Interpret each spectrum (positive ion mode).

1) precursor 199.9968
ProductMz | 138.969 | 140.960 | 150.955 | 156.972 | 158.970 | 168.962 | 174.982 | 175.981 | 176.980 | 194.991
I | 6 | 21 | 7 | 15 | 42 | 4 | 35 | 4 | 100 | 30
Reads as inorganic or metal-containing ion. RT = 308 s

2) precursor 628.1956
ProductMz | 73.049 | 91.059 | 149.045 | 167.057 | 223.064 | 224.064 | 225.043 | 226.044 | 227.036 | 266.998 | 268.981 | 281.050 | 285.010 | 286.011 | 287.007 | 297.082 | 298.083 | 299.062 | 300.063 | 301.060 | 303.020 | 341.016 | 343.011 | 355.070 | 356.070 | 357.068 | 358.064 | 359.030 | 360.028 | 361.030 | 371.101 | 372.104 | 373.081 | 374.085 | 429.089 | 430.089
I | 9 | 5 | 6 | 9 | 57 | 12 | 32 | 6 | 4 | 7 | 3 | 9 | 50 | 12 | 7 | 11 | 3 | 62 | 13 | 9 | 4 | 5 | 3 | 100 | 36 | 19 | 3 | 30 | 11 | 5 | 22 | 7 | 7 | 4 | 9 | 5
Reads as siloxane background ion. RT = 555 s

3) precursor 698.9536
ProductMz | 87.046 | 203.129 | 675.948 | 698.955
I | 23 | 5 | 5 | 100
Reads as siloxane background ion. This scan alone may not settle the call. RT = 581 s

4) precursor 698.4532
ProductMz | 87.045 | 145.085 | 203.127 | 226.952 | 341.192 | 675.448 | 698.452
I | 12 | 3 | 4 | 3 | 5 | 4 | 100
Reads as siloxane background ion. This scan alone may not settle the call. RT = 583 s

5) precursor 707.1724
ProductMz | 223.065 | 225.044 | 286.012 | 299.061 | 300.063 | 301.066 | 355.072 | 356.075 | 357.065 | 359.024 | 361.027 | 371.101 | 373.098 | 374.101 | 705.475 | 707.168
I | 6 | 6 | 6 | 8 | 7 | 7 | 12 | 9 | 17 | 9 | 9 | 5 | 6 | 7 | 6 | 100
Reads as siloxane background ion. This scan alone may not settle the call. RT = 585 s

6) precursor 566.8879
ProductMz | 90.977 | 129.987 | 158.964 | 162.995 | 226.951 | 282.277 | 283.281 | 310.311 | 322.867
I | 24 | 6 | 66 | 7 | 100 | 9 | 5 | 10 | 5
Reads as inorganic or metal-containing ion. RT = 658 s

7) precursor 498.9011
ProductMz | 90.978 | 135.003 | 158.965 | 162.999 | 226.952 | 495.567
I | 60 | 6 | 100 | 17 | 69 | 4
Probably not a sample metabolite as such: salt cluster ion, C7H3O10F6Na6+. RT = 683 s

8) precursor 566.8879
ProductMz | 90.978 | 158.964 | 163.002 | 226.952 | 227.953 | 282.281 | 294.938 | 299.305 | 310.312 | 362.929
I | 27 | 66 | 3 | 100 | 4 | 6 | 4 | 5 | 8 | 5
Reads as inorganic or metal-containing ion. RT = 688 s

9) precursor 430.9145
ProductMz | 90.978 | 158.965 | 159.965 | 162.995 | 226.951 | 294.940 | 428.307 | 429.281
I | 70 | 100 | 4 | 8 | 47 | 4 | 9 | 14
Probably not a sample metabolite as such: salt cluster ion, C6H6O12Na7+. RT = 693 s

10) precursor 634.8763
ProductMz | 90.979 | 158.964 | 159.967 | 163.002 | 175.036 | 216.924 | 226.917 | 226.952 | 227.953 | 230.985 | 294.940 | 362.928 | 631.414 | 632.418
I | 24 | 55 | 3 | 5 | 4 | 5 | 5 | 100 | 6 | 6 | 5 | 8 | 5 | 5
Reads as inorganic or metal-containing ion. RT = 696 s

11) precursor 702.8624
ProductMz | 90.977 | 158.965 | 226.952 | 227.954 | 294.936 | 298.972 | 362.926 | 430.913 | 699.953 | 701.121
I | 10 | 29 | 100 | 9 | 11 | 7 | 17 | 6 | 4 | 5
Probably not a sample metabolite as such: salt cluster ion, C7H14O21P2Na9+. This scan alone may not settle the call. RT = 698 s

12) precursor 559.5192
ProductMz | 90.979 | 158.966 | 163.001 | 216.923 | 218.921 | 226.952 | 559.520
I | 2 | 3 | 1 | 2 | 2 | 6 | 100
Ion formula C34H68N2NaO2+; adduct and structure open. Another ion of the same compound would help confirm this. RT = 699 s

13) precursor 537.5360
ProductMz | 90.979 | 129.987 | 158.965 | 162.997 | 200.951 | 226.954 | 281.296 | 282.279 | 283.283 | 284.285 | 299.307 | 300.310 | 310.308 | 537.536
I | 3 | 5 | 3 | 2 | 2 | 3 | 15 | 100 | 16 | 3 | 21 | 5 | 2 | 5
[M+H]+ of C34H68N2O2; a weak lead is N-[2-(hexadecanoylamino)ethyl]hexadecanamide, CCCCCCCCCCCCCCCC(=O)NCCNC(=O)CCCCCCCCCCCCCCC or something close to it. RT = 703 s.
Peak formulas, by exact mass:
537.536: C34H69N2O2+ precursor
299.307: C18H39N2O+
282.279: C18H36NO+
281.296: C18H37N2+
Structure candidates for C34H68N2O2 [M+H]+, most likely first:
N-[2-(hexadecanoylamino)ethyl]hexadecanamide, CCCCCCCCCCCCCCCC(=O)NCCNC(=O)CCCCCCCCCCCCCCC 0.67
none of these 0.33

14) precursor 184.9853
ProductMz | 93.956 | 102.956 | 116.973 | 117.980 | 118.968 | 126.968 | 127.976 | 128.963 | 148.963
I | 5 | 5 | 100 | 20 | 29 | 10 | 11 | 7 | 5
Reads as inorganic or metal-containing ion. RT = 706 s

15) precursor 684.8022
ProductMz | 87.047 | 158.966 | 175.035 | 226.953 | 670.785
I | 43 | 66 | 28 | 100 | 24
Reads as inorganic or metal-containing ion. RT = 711 s

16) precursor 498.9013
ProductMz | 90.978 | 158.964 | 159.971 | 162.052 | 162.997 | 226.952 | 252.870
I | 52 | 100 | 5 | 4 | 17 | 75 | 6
Probably not a sample metabolite as such: salt cluster ion, C7H3O10F6Na6+. RT = 716 s

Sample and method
Acquired on: maXis
Run type: blank
Method: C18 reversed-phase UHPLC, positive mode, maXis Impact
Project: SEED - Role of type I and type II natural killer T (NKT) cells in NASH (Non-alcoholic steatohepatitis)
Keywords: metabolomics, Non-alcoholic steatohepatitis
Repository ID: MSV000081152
